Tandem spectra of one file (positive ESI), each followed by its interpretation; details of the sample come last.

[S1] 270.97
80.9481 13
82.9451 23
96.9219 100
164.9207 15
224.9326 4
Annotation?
Likely inorganic or metal-containing ion. Estimated probability 0.80. Eluted at 0.6 min.

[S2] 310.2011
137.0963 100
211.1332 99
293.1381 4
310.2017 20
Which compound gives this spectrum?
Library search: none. No formula scored well. Fragments with one fitting formula: 137.0963 C9H13O+. Eluted at 6.8 min.

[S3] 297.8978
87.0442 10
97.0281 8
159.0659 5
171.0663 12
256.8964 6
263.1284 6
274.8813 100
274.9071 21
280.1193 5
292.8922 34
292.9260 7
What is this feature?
Likely inorganic or metal-containing ion. Estimated probability 0.80. Eluted at 0.7 min.

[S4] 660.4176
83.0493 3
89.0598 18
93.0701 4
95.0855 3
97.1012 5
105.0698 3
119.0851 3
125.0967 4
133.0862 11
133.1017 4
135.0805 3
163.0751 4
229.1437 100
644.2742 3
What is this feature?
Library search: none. No formula scored well. Fragments with one fitting formula: 133.0862 C6H13O3+, 89.0598 C4H9O2+. Eluted at 8.1 min.

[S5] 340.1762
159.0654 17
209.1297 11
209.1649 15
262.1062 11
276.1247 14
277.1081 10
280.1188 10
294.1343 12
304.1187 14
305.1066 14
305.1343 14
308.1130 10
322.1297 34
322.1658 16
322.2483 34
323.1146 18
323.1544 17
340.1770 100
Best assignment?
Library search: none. No formula scored well. Fragments with one fitting formula: 159.0654 C7H11O4+. Eluted at 3.8 min.

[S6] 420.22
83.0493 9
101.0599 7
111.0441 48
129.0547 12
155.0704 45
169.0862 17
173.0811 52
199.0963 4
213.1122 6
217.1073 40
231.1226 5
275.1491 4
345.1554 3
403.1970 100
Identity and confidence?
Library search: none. No formula scored well. Fragments with one fitting formula: 155.0704 C8H11O3+, 129.0547 C6H9O3+, 111.0441 C6H7O2+, 101.0599 C5H9O2+, 83.0493 C5H7O+. Eluted at 8.2 min.

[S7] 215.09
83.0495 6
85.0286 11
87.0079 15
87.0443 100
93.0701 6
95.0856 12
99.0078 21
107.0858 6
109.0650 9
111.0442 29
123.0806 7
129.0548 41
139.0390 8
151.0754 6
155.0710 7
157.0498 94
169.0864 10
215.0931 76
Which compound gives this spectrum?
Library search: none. No formula scored well. Fragments with one fitting formula: 169.0864 C9H13O3+, 157.0498 C7H9O4+, 139.0390 C7H7O3+, 129.0548 C6H9O3+, 123.0806 C8H11O+, 111.0442 C6H7O2+, 109.0650 C7H9O+, 107.0858 C8H11+, 99.0078 C4H3O3+, 95.0856 C7H11+, 93.0701 C7H9+, 87.0443 C4H7O2+, 87.0079 C3H3O3+, 85.0286 C4H5O2+, 83.0495 C5H7O+. Eluted at 3.5 min.

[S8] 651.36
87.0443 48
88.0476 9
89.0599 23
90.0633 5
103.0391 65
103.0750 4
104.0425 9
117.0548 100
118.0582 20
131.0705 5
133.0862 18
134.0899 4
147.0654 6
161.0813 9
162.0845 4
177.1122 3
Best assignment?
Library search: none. No formula scored well. Fragments with one fitting formula: 161.0813 C7H13O4+, 147.0654 C6H11O4+, 133.0862 C6H13O3+, 117.0548 C5H9O3+, 103.0391 C4H7O3+, 89.0599 C4H9O2+, 87.0443 C4H7O2+. Eluted at 5.4 min.

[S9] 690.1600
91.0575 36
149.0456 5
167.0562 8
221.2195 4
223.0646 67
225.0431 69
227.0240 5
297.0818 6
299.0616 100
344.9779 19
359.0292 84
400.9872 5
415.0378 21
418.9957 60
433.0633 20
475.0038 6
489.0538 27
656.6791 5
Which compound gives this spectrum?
Likely siloxane background ion. Estimated probability 0.95. Eluted at 12.2 min.

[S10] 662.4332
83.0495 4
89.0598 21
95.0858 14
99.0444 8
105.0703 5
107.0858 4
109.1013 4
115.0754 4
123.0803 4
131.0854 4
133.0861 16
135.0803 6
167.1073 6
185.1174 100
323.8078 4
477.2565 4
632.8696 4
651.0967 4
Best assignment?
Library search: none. No formula scored well. Fragments with one fitting formula: 167.1073 C10H15O2+, 135.0803 C9H11O+, 133.0861 C6H13O3+, 99.0444 C5H7O2+, 95.0858 C7H11+, 89.0598 C4H9O2+. Eluted at 7.7 min.

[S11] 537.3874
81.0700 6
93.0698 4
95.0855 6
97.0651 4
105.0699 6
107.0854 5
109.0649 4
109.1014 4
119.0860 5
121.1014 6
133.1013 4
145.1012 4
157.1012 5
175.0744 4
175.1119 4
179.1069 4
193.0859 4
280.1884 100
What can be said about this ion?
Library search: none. No formula scored well. Fragments with one fitting formula: 121.1014 C9H13+, 107.0854 C8H11+, 105.0699 C8H9+, 95.0855 C7H11+, 81.0700 C6H9+. Eluted at 9.1 min.

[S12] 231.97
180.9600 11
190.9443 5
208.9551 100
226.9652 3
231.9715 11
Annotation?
Likely inorganic or metal-containing ion. Estimated probability 0.80. Eluted at 0.5 min.

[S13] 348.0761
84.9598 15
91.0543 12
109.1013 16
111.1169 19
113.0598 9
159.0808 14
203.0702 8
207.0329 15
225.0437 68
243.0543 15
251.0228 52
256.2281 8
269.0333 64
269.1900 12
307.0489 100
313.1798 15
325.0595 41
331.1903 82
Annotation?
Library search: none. No formula scored well. Fragments with one fitting formula: 113.0598 C6H9O2+, 111.1169 C8H15+, 109.1013 C8H13+, 91.0543 C7H7+. Eluted at 8.9 min.

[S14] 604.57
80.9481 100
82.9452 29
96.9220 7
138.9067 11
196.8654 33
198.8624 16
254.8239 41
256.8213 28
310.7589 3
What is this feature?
Likely inorganic or metal-containing ion. Estimated probability 0.80. Eluted at 0.6 min.

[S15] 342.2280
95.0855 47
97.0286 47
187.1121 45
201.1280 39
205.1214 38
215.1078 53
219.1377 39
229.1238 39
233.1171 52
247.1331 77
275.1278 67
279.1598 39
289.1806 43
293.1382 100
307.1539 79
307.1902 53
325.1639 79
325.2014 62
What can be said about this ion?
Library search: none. No formula scored well. Fragments with one fitting formula: 97.0286 C5H5O2+, 95.0855 C7H11+. Eluted at 8.0 min.

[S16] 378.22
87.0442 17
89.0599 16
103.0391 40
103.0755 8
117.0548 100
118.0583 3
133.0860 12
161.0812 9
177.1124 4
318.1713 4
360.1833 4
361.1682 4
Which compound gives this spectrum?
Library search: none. No formula scored well. Fragments with one fitting formula: 161.0812 C7H13O4+, 133.0860 C6H13O3+, 117.0548 C5H9O3+, 103.0755 C5H11O2+, 103.0391 C4H7O3+, 89.0599 C4H9O2+, 87.0442 C4H7O2+. Eluted at 5.6 min.

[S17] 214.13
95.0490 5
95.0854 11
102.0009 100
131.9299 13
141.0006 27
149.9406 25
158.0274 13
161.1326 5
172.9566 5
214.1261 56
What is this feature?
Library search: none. No formula scored well. Fragments with one fitting formula: 95.0854 C7H11+. Eluted at 9.4 min.

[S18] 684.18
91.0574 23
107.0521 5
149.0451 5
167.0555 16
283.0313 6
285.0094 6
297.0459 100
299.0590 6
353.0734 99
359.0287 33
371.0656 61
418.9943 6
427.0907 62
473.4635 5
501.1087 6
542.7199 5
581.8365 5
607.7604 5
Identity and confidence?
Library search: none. No formula scored well. Eluted at 11.9 min.

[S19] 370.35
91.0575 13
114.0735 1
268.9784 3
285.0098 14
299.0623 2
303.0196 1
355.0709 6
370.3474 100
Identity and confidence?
Likely siloxane background ion. Estimated probability 0.95. Eluted at 11.5 min.

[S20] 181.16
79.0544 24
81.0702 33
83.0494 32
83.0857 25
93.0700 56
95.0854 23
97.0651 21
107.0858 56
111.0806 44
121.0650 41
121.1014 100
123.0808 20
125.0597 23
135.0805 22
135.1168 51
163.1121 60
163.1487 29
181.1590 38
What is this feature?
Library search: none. No formula scored well. Fragments with one fitting formula: 163.1487 C12H19+, 135.1168 C10H15+, 123.0808 C8H11O+, 121.1014 C9H13+, 111.0806 C7H11O+, 107.0858 C8H11+, 97.0651 C6H9O+, 95.0854 C7H11+, 93.0700 C7H9+, 83.0857 C6H11+, 83.0494 C5H7O+, 81.0702 C6H9+, 79.0544 C6H7+. Eluted at 9.1 min.

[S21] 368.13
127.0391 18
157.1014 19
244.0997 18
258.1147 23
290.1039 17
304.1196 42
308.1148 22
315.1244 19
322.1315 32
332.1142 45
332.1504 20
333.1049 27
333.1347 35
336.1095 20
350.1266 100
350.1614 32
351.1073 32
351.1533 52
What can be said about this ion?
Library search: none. No formula scored well. Fragments with one fitting formula: 157.1014 C12H13+, 127.0391 C6H7O3+. Eluted at 3.2 min.

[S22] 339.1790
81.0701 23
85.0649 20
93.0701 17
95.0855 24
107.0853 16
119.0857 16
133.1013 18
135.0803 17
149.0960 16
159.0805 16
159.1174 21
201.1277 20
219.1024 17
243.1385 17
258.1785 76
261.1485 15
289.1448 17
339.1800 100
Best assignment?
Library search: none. No formula scored well. Fragments with one fitting formula: 159.1174 C12H15+, 149.0960 C10H13O+, 133.1013 C10H13+, 119.0857 C9H11+, 107.0853 C8H11+, 95.0855 C7H11+, 93.0701 C7H9+, 85.0649 C5H9O+, 81.0701 C6H9+. Eluted at 8.3 min.

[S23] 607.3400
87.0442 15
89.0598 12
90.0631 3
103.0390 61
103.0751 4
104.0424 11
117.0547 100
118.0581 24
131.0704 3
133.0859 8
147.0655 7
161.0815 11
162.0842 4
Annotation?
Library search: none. No formula scored well. Fragments with one fitting formula: 147.0655 C6H11O4+, 133.0859 C6H13O3+, 117.0547 C5H9O3+, 103.0390 C4H7O3+, 89.0598 C4H9O2+, 87.0442 C4H7O2+. Eluted at 5.2 min.

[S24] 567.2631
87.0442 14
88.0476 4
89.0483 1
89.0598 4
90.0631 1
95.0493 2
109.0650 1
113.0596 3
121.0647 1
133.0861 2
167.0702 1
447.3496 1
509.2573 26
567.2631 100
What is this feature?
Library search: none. No formula scored well. Fragments with one fitting formula: 133.0861 C6H13O3+, 113.0596 C6H9O2+, 95.0493 C6H7O+, 89.0598 C4H9O2+, 87.0442 C4H7O2+. Eluted at 5.1 min.

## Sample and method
Source given for the study: environmental samples
Instrument: Q Exactive
Study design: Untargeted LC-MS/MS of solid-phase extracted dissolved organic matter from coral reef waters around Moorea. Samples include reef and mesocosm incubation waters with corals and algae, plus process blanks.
Extract: solid-phase extraction (PPL)
Setting: coral reef, Moorea
Material: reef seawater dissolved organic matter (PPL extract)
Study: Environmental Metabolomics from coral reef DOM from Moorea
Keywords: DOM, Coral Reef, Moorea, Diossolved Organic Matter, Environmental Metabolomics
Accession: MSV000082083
